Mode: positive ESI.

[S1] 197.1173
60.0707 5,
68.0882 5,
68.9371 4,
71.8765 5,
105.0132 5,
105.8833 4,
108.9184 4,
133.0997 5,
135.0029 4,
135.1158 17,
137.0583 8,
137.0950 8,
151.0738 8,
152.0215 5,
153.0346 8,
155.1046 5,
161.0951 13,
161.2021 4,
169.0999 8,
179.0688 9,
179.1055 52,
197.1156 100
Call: Likely Loliolide, CC1(C)CC(O)CC2(C)OC(=O)C=C12 (C11H16O3, [M+H]+). Class: Benzofurans. A better scan would help confirm this. It comes off at 0.5 min.
Possible structures for C11H16O3 [M+H]+ (probability): Loliolide, CC1(C)CC(O)CC2(C)OC(=O)C=C12, p=0.82; not listed, p=0.18
Peak assignments: 197.1156 = C11H17O3+ (precursor); 179.1055 = C11H15O2+ (H2O lost); 161.0951 = C11H13O+ (2 H2O lost); 151.0738 = C9H11O2+ (C2H6O lost); 137.0950 = C9H13O+ (C2H4O2 lost); 137.0583 = C8H9O2+ (C3H8O lost); 135.1158 = C10H15+ (CH2O3 lost); 133.0997 = C10H13+ (CH2O2 + H2O lost)

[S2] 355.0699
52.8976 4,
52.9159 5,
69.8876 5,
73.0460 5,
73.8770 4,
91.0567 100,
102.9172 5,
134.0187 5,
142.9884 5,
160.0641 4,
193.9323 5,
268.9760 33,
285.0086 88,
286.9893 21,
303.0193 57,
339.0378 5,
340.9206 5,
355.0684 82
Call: Reads as siloxane background ion. A better scan would help confirm this. It comes off at 0.4 min.

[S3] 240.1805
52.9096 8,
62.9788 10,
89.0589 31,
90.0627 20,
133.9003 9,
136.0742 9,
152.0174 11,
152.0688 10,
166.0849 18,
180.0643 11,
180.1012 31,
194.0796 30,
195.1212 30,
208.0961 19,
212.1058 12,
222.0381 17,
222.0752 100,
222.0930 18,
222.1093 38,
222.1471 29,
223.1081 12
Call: Composition C10H26NO5+; not identified further. A better scan would help confirm this. It comes off at 1.0 min.

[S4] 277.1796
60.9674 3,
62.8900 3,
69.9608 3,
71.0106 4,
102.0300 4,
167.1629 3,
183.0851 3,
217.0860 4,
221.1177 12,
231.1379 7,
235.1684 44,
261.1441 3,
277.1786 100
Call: Composition C17H25O3+; not identified further. A better scan would help confirm this. It comes off at 0.6 min.
Peak assignments: 277.1786 = C17H25O3+ (precursor); 235.1684 = C15H23O2+ (C2H2O lost); 231.1379 = C15H19O2+ (C2H6O lost)

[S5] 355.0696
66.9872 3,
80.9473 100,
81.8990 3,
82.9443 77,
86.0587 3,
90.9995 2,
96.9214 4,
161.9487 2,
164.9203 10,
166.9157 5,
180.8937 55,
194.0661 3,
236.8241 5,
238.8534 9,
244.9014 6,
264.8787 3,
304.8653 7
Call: Reads as inorganic or metal-containing ion. It comes off at 0.6 min.

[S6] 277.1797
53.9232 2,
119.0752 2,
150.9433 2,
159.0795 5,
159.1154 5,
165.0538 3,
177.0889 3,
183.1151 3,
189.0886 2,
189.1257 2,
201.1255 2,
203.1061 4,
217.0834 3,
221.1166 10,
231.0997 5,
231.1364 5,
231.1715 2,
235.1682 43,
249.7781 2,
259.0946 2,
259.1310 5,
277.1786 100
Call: C17H25O3+; most likely C17H24O3 as [M+H]+. No structure assigned. It comes off at 0.1 min.
Possible structures for C17H24O3 [M+H]+ (probability): (2,6-ditert-butyl-4-formylphenyl) acetate, CC(=O)Oc1c(C(C)(C)C)cc(C=O)cc1C(C)(C)C, p=0.08; 1-(3,5-ditert-butyl-4-hydroxyphenyl)propane-1,2-dione, CC(=O)C(=O)c1cc(C(C)(C)C)c(O)c(C(C)(C)C)c1, p=0.06; not listed, p=0.86
Peak assignments: 277.1786 = C17H25O3+ (precursor); 235.1682 = C15H23O2+ (C2H2O lost); 231.1364 = C15H19O2+ (C2H6O lost); 221.1166 = C13H17O3+ (C4H8 lost); 203.1061 = C13H15O2+ (C4H10O lost); 189.1257 = C13H17O+ (C4H8O2 lost); 183.1151 = C14H15+ (C3H10O3 lost); 165.0538 = C9H9O3+ (C8H16 lost); 159.1154 = C12H15+ (C5H10O3 lost); 159.0795 = C11H11O+ (C6H14O2 lost)

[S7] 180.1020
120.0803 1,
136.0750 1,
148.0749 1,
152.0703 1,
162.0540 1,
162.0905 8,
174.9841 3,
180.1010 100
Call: C10H14NO2+; most likely C10H13NO2 as [M+H]+. No structure assigned. It comes off at 1.1 min.
Possible structures for C10H13NO2 [M+H]+ (probability): fusaric acid, CCCCc1ccc(C(=O)O)nc1, p=0.07; CC(O)=C1CC(=O)C2=C1CCCN2, p=0.06; not listed, p=0.87
Peak assignments: 180.1010 = C10H14NO2+ (precursor); 162.0905 = C10H12NO+ (H2O lost); 152.0703 = C8H10NO2+ (C2H4 lost); 148.0749 = C9H10NO+ (CH4O lost); 136.0750 = C8H10NO+ (C2H4O lost); 120.0803 = C8H10N+ (C2H4O2 lost)

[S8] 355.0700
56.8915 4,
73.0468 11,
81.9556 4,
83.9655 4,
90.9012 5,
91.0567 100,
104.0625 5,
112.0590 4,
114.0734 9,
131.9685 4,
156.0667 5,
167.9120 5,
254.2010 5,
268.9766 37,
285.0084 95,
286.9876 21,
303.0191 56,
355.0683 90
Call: Reads as siloxane background ion. A better scan would help confirm this. It comes off at 0.3 min.

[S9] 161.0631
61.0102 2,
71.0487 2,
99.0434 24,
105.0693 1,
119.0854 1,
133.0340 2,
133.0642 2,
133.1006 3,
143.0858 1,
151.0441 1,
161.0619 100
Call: Best ion formula, uncertain: C7H13O2S+. This spectrum alone may not be enough to confirm it. It comes off at 0.9 min.
Peak assignments: 161.0619 = C7H13O2S+ (precursor); 99.0434 = C5H7O2+ (C2H6S lost); 71.0487 = C4H7O+ (C3H6OS lost); 61.0102 = C2H5S+ (C5H8O2 lost)

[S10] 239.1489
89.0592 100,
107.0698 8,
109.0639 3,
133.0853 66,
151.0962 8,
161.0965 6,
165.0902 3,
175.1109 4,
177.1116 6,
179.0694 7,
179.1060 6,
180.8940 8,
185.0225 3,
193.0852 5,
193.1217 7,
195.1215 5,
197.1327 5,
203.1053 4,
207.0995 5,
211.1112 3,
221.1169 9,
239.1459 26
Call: Tentatively pentaethylene glycol, OCCOCCOCCOCCOCCO (C10H22O6, [M+H]+). Class: Organooxygen compounds. It comes off at 0.8 min.
Possible structures for C10H22O6 [M+H]+ (probability): pentaethylene glycol, OCCOCCOCCOCCOCCO, p=0.59; not listed, p=0.41
Peak assignments: 239.1459 = C10H23O6+ (precursor); 195.1215 = C8H19O5+ (C2H4O lost); 177.1116 = C8H17O4+ (C2H6O2 lost); 151.0962 = C6H15O4+ (C4H8O2 lost); 133.0853 = C6H13O3+ (C4H10O3 lost); 107.0698 = C4H11O3+ (C6H12O3 lost); 89.0592 = C4H9O2+ (C6H14O4 lost)

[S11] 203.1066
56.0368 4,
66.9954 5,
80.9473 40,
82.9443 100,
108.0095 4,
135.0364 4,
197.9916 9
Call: Composition C13H15O2+; not identified further. A better scan would help confirm this. It comes off at 0.6 min.

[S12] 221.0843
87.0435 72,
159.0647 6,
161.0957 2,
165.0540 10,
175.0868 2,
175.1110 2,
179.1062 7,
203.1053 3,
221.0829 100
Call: Best ion formula, uncertain: C9H17O4S+. This spectrum alone may not be enough to confirm it. It comes off at 0.9 min.
Peak assignments: 221.0829 = C9H17O4S+ (precursor); 159.0647 = C7H11O4+ (C2H6S lost); 87.0435 = C4H7O2+ (C5H10O2S lost)

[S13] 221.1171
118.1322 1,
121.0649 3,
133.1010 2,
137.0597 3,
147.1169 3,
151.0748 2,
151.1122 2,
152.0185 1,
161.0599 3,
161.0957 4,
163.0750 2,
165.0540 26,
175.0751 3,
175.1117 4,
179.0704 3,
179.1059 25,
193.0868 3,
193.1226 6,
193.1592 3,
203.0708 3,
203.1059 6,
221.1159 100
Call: C13H17O3+; most likely C13H16O3 as [M+H]+. No structure assigned. It comes off at 0.5 min.
Peak assignments: 221.1159 = C13H17O3+ (precursor); 203.1059 = C13H15O2+ (H2O lost); 179.1059 = C11H15O2+ (C2H2O lost); 179.0704 = C10H11O3+ (C3H6 lost); 175.1117 = C12H15O+ (CH2O2 lost); 175.0751 = C11H11O2+ (C2H6O lost); 165.0540 = C9H9O3+ (C4H8 lost); 163.0750 = C10H11O2+ (C3H6O lost); 161.0957 = C11H13O+ (C2H4O2 lost); 161.0599 = C10H9O2+ (C3H8O lost); 151.0748 = C9H11O2+ (C4H6O lost); 147.1169 = C11H15+ (C2H2O3 lost); 137.0597 = C8H9O2+ (C5H8O lost); 133.1010 = C10H13+ (C3H4O3 lost); 121.0649 = C8H9O+ (C5H8O2 lost)

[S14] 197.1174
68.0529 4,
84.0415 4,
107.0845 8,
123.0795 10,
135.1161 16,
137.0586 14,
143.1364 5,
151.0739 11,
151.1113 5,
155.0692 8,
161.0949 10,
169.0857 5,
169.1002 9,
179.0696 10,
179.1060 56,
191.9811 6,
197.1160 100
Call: [M+H]+ of C11H16O3; probably Loliolide, CC1(C)CC(O)CC2(C)OC(=O)C=C12 or a near isomer. It comes off at 0.2 min.
Possible structures for C11H16O3 [M+H]+ (probability): Loliolide, CC1(C)CC(O)CC2(C)OC(=O)C=C12, p=0.44; not listed, p=0.56
Peak assignments: 197.1160 = C11H17O3+ (precursor); 179.1060 = C11H15O2+ (H2O lost); 169.0857 = C9H13O3+ (C2H4 lost); 161.0949 = C11H13O+ (2 H2O lost); 155.0692 = C8H11O3+ (C3H6 lost); 151.1113 = C10H15O+ (CH2O2 lost); 151.0739 = C9H11O2+ (C2H6O lost); 137.0586 = C8H9O2+ (C3H8O lost); 135.1161 = C10H15+ (CH2O3 lost); 123.0795 = C8H11O+ (C3H6O2 lost); 107.0845 = C8H11+ (C3H6O3 lost)

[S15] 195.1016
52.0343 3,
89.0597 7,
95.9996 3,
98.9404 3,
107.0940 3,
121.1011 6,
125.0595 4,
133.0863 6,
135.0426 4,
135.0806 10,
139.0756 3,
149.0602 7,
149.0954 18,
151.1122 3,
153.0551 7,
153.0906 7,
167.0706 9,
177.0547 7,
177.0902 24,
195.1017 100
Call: C11H15O3+; most likely C11H14O3 as [M+H]+. No structure assigned. A better scan would help confirm this. It comes off at 0.2 min.
Peak assignments: 195.1017 = C11H15O3+ (precursor); 177.0902 = C11H13O2+ (H2O lost); 153.0906 = C9H13O2+ (C2H2O lost); 149.0954 = C10H13O+ (CH2O2 lost); 139.0756 = C8H11O2+ (C3H4O lost); 135.0806 = C9H11O+ (C2H4O2 lost); 135.0426 = C8H7O2+ (C3H8O lost); 125.0595 = C7H9O2+ (C4H6O lost); 121.1011 = C9H13+ (C2H2O3 lost)

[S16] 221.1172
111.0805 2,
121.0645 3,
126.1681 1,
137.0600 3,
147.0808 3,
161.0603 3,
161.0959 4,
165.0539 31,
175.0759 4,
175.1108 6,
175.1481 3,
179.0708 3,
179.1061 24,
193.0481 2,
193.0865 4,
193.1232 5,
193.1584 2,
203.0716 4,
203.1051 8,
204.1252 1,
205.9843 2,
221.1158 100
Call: Composition C13H17O3+; not identified further. A better scan would help confirm this. It comes off at 0.0 min.
Peak assignments: 221.1158 = C13H17O3+ (precursor); 203.1051 = C13H15O2+ (H2O lost); 179.1061 = C11H15O2+ (C2H2O lost); 175.1108 = C12H15O+ (CH2O2 lost); 165.0539 = C9H9O3+ (C4H8 lost); 161.0959 = C11H13O+ (C2H4O2 lost); 147.0808 = C10H11O+ (C3H6O2 lost); 137.0600 = C8H9O2+ (C5H8O lost); 121.0645 = C8H9O+ (C5H8O2 lost); 111.0805 = C7H11O+ (C6H6O2 lost)

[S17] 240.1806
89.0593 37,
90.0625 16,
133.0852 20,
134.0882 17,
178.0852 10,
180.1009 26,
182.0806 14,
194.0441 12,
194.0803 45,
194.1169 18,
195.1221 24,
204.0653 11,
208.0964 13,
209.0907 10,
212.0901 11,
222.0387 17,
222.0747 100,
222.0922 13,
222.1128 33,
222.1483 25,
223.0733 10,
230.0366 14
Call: Composition C10H26NO5+; not identified further. A better scan would help confirm this. It comes off at 1.0 min.

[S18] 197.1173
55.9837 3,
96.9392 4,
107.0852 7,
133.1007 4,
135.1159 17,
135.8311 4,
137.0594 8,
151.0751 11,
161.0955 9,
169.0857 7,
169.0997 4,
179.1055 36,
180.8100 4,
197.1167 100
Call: [M+H]+ of C11H16O3; probably Loliolide, CC1(C)CC(O)CC2(C)OC(=O)C=C12 or a near isomer. It comes off at 0.4 min.
Possible structures for C11H16O3 [M+H]+ (probability): Loliolide, CC1(C)CC(O)CC2(C)OC(=O)C=C12, p=0.44; not listed, p=0.56
Peak assignments: 197.1167 = C11H17O3+ (precursor); 179.1055 = C11H15O2+ (H2O lost); 169.0857 = C9H13O3+ (C2H4 lost); 161.0955 = C11H13O+ (2 H2O lost); 151.0751 = C9H11O2+ (C2H6O lost); 137.0594 = C8H9O2+ (C3H8O lost); 135.1159 = C10H15+ (CH2O3 lost); 133.1007 = C10H13+ (CH2O2 + H2O lost); 107.0852 = C8H11+ (C3H6O3 lost)

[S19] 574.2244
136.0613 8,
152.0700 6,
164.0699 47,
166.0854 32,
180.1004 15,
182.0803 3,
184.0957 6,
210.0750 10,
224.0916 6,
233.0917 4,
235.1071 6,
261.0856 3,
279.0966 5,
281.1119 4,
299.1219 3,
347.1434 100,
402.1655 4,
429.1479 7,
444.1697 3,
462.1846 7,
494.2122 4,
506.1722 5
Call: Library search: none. Formula: undetermined. Fragments with one fitting formula: 152.0700 C8H10NO2+, 136.0613 C5H6N5+. It comes off at 0.9 min.

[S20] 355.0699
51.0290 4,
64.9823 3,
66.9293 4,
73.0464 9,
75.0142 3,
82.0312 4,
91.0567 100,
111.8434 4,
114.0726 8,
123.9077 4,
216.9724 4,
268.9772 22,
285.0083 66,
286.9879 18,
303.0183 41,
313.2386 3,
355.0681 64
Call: Reads as inorganic or metal-containing ion. A better scan would help confirm this. It comes off at 0.5 min.

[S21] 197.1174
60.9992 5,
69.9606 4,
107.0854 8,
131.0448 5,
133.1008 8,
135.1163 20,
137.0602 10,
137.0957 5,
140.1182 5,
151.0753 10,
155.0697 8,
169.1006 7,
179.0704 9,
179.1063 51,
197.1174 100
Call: [M+H]+ of C11H16O3; probably Loliolide, CC1(C)CC(O)CC2(C)OC(=O)C=C12 or a near isomer. It comes off at 0.2 min.
Possible structures for C11H16O3 [M+H]+ (probability): Loliolide, CC1(C)CC(O)CC2(C)OC(=O)C=C12, p=0.44; not listed, p=0.56
Peak assignments: 197.1174 = C11H17O3+ (precursor); 179.1063 = C11H15O2+ (H2O lost); 155.0697 = C8H11O3+ (C3H6 lost); 151.0753 = C9H11O2+ (C2H6O lost); 137.0957 = C9H13O+ (C2H4O2 lost); 135.1163 = C10H15+ (CH2O3 lost); 133.1008 = C10H13+ (CH2O2 + H2O lost); 107.0854 = C8H11+ (C3H6O3 lost)

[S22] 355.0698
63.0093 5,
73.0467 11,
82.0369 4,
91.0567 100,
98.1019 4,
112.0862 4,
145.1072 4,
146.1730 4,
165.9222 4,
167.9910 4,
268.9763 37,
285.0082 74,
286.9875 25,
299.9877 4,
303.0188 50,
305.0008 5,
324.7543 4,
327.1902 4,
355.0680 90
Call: Reads as siloxane background ion. A better scan would help confirm this. It comes off at 0.1 min.

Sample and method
Source given for the study: environmental samples
MS platform: LTQ Orbitrap Elite
Run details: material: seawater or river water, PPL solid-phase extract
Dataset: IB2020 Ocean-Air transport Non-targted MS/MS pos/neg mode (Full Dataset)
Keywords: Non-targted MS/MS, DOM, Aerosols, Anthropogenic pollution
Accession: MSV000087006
